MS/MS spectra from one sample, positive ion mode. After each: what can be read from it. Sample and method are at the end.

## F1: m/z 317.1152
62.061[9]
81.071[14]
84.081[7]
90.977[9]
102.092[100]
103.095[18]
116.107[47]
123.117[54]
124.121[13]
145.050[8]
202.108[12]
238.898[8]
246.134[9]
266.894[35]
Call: Low-mass fragments fit 102.092 C5H12NO+, 84.081 C5H10N+, 81.071 C6H9+, 62.061 C2H8NO+. No formula scored well. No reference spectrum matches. It comes off at 66 s.

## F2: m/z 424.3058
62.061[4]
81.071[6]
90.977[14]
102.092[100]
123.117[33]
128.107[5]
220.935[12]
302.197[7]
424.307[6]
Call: Fragment formulas: 302.197 C15H28NO5+, 128.107 C7H14NO+, 102.092 C5H12NO+, 81.071 C6H9+. Likely formula C24H41NO5 ([M+H]+, ion C24H42NO5+). It comes off at 66 s.

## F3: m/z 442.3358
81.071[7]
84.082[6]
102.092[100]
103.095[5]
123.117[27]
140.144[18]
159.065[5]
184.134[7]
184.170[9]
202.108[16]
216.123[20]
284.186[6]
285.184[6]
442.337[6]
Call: Low-mass fragments fit 140.144 C9H18N+, 102.092 C5H12NO+, 84.082 C5H10N+, 81.071 C6H9+. No formula scored well. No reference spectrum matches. It comes off at 67 s.

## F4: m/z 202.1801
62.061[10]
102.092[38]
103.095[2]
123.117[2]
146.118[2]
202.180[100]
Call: Assigned ions: 146.118 C7H16NO2+, 102.092 C5H12NO+, 62.061 C2H8NO+. Likely 4-Hydroxy-1-(2-hydroxyethyl)-2,2,6,6-tetramethylpiperidine, CC1(C)CC(O)CC(C)(C)N1CCO (C11H23NO2, [M+H]+). It comes off at 67 s.
Chance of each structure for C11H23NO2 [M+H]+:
  0.78 4-Hydroxy-1-(2-hydroxyethyl)-2,2,6,6-tetramethylpiperidine, CC1(C)CC(O)CC(C)(C)N1CCO
  0.04 1-(2-hydroxyethyl)-2,2,5,6-tetramethylpiperidin-4-ol, CC1C(O)CC(C)(C)N(CCO)C1C
  0.04 1-(2-hydroxyethyl)-2,2,5,5-tetramethylpiperidin-4-ol, CC1(C)CN(CCO)C(C)(C)CC1O
  0.14 other

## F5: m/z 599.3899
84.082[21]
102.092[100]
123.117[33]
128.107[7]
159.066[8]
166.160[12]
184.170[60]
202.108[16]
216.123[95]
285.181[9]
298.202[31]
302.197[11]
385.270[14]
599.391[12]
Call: Low-mass fragments fit 166.160 C11H20N+, 102.092 C5H12NO+, 84.082 C5H10N+. Often a marker: 84.082 (lysine or pipecolate immonium); isomers are possible. Formula candidates: C31H55N2O9+ (90% of fragment height). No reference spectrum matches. It comes off at 68 s.

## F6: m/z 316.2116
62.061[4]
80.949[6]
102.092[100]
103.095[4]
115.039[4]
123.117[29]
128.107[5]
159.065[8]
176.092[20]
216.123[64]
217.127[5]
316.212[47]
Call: [M+H]+ of C16H29NO5; best candidate, uncertain: COC(=O)CCC(=O)OCCN1C(C)(C)CC(O)CC1(C)C. It comes off at 68 s.
Chance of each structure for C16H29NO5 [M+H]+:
  0.62 COC(=O)CCC(=O)OCCN1C(C)(C)CC(O)CC1(C)C
  0.07 C=C(CC(=O)OC)OOCCN1C(C)(C)CC(O)CC1(C)C
  0.05 COC(=O)CCC(=O)OCCN1C(C)(C)CCC(O)C1(C)C
  0.26 other

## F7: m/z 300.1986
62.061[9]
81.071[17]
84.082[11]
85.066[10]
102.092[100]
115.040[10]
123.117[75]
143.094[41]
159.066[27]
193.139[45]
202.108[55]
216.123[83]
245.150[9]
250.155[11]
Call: Low-mass fragments fit 102.092 C5H12NO+, 85.066 C5H9O+, 84.082 C5H10N+, 81.071 C6H9+, 62.061 C2H8NO+. No formula scored well. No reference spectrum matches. It comes off at 68 s.

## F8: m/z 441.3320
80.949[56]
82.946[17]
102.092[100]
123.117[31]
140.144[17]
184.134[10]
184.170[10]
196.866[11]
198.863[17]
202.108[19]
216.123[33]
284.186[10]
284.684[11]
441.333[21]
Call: Ion formula probably C24H45N2O5+. This ion alone may not settle the call. It comes off at 69 s.

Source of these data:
Species: Mus musculus
MS platform: Q Exactive Plus
Strain: Neuro-2a
Treatment: imidacloprid
Material: cells
Project: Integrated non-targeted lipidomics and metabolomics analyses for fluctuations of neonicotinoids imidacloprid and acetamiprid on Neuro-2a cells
